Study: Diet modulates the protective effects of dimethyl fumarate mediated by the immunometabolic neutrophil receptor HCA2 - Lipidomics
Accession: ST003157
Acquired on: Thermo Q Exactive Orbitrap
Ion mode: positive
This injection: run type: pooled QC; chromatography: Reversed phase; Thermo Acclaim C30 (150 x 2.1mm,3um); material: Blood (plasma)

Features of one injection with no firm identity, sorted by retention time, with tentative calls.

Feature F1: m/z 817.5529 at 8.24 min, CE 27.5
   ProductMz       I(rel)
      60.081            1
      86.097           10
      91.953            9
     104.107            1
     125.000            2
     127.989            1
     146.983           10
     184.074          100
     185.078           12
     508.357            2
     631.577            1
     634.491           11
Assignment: Ion formula probably C45H80NNaO8P+. Likely class: Glycerophospholipids. What was isolated is the M+1 isotope of that ion. The spectrum may be mixed.

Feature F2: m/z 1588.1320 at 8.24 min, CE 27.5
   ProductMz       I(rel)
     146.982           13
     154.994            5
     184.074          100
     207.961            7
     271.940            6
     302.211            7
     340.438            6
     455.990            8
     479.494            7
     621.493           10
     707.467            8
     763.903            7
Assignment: Ion formula probably C90H161N2O16P2+.
Peak formulas, by exact mass: 184.074 = C5H15NO4P+; 302.211 = C19H28NO2+; 479.494 = C31H63N2O+

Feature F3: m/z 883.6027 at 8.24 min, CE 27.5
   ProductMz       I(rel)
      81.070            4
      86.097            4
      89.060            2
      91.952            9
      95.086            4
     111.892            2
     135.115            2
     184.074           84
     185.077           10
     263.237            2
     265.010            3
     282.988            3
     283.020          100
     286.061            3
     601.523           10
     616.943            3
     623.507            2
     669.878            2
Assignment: Likely the lipid PC 44:10 (C52H84NO8P, [M+H]+). What was isolated is the M+1 isotope of that ion. The spectrum may be mixed.

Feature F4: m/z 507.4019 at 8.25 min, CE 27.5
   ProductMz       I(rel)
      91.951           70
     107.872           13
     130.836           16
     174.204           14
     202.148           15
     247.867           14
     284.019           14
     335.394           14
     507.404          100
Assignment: The ion is C29H56NaO5+. A better scan would help confirm this. Some main peaks are unassigned, so the spectrum may be mixed.

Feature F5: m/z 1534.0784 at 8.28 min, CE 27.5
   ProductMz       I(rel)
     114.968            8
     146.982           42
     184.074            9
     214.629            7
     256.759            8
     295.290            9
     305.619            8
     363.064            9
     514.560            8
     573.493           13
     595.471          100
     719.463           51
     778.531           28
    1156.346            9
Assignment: Ion formula probably C84H156N2NaO16P2+. Another ion of the same compound would help confirm this. Some main peaks are unassigned, so the spectrum may be mixed.

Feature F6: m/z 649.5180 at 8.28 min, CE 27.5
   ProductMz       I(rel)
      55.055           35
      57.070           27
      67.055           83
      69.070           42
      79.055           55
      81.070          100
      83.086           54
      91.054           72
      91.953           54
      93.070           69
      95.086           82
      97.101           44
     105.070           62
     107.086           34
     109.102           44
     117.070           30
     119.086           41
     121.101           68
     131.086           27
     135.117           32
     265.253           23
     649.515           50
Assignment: C43H69O4+; most likely C43H70O5 as [M+H-H2O]+. No structure assigned.
Peak formulas, by exact mass: 55.055 = C4H7+; 57.070 = C4H9+; 67.055 = C5H7+; 69.070 = C5H9+; 79.055 = C6H7+; 81.070 = C6H9+; 83.086 = C6H11+; 91.054 = C7H7+; 93.070 = C7H9+; 95.086 = C7H11+; 97.101 = C7H13+; 105.070 = C8H9+; 107.086 = C8H11+; 109.102 = C8H13+; 117.070 = C9H9+; 119.086 = C9H11+; 121.101 = C9H13+; 131.086 = C10H11+; 135.117 = C10H15+; 265.253 = C18H33O+; 649.515 = C43H69O4+ precursor

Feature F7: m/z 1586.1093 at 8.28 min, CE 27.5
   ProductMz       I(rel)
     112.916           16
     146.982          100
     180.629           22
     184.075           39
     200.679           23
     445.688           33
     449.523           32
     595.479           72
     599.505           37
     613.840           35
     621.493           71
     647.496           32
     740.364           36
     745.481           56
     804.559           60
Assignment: Ion formula probably C88H160N2NaO16P2+. Another ion of the same compound would help confirm this. Some main peaks are unassigned, so the spectrum may be mixed.

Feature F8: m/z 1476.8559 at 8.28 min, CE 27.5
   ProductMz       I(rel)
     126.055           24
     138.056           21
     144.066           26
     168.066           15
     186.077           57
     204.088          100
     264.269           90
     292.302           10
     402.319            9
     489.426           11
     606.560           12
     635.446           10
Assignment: C73H126N3O27+; most likely C73H125N3O27 as [M+H]+. No structure assigned.
Peak formulas, by exact mass: 126.055 = C6H8NO2+; 138.056 = C7H8NO2+; 144.066 = C6H10NO3+; 168.066 = C8H10NO3+; 186.077 = C8H12NO4+; 204.088 = C8H14NO5+; 264.269 = C18H34N+; 292.302 = C20H38N+; 402.319 = C29H40N+
